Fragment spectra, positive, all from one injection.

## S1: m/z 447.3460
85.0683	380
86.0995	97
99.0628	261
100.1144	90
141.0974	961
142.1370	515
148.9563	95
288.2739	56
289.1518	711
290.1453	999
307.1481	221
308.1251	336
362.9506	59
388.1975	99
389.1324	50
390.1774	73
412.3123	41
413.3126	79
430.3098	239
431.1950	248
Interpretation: Ion formula probably C28H47O4+. This scan alone may not settle the call. Some main peaks are unassigned, so the spectrum may be mixed. RT = 31.0 min

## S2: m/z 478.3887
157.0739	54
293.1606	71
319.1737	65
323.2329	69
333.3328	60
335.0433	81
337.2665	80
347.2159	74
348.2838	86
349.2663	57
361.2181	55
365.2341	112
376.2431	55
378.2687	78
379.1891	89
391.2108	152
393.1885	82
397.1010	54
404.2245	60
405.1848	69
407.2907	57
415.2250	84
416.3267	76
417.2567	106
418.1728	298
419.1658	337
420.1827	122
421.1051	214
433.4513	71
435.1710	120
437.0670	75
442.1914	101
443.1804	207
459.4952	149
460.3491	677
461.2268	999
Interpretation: Ion formula probably C29H52NO4+. This scan alone may not settle the call. RT = 31.0 min

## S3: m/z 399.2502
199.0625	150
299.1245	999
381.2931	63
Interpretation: [M+H]+ of C18H39O7P, probably Tri(butoxyethyl)phosphate, CCCCOCCOP(=O)(OCCOCCCC)OCCOCCCC. Class: Organic phosphoric acids and derivatives. This scan alone may not settle the call. RT = 30.9 min.
Possible structures for C18H39O7P [M+H]+ (probability): Tri(butoxyethyl)phosphate, CCCCOCCOP(=O)(OCCOCCCC)OCCOCCCC: 0.85; none of these: 0.15

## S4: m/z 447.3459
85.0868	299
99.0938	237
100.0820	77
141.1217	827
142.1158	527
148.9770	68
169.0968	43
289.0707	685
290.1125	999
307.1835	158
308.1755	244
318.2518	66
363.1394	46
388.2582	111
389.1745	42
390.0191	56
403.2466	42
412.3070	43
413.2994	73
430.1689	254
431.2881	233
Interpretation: Ion formula probably C28H47O4+. This scan alone may not settle the call. Some main peaks are unassigned, so the spectrum may be mixed. RT = 30.9 min

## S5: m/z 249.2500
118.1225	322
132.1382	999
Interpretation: Not annotated. RT = 31.0 min

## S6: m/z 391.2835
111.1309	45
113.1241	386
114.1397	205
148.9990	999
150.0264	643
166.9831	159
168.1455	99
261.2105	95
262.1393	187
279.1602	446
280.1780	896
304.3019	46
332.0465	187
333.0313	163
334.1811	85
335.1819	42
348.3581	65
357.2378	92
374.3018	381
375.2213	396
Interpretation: Ion formula probably C24H39O4+. Some main peaks are unassigned, so the spectrum may be mixed. RT = 31.4 min

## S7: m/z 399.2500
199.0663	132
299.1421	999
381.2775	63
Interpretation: The ion is C18H40O7P+. This scan alone may not settle the call. Some main peaks are unassigned, so the spectrum may be mixed. RT = 31.3 min

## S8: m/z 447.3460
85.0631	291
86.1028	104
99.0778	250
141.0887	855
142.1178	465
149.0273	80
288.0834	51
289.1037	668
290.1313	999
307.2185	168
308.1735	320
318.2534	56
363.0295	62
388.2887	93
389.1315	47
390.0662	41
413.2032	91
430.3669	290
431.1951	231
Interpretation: Ion formula probably C28H47O4+. This scan alone may not settle the call. Some main peaks are unassigned, so the spectrum may be mixed. RT = 31.1 min

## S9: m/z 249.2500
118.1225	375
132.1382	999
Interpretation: No annotation. RT = 31.5 min

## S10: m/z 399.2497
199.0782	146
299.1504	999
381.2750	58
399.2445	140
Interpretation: The ion is C18H40O7P+. This scan alone may not settle the call. Some main peaks are unassigned, so the spectrum may be mixed. RT = 30.7 min

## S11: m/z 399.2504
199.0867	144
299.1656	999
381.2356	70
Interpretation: The ion is C18H40O7P+. This scan alone may not settle the call. Some main peaks are unassigned, so the spectrum may be mixed. RT = 31.1 min

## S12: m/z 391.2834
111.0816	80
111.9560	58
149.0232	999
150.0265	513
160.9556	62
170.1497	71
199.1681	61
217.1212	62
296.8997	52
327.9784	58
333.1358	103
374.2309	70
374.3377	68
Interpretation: C24H39O4+; most likely C24H38O4 as [M+H]+. No structure assigned. Class: Benzene and substituted derivatives. RT = 30.8 min

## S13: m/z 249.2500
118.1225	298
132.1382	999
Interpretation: No confident match or formula. RT = 31.2 min

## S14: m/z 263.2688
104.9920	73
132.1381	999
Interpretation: Ion formula probably C14H35N2O2+. RT = 30.9 min

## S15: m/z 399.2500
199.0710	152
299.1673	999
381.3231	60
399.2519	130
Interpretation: The ion is C18H40O7P+. This scan alone may not settle the call. Some main peaks are unassigned, so the spectrum may be mixed. RT = 31.5 min

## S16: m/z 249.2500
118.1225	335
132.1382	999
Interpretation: Unknown. RT = 31.3 min

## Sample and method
Acquired on: LTQ Velos ETD
Method: LC-MS/MS lipidomics positive mode
Run type: blank
Dataset: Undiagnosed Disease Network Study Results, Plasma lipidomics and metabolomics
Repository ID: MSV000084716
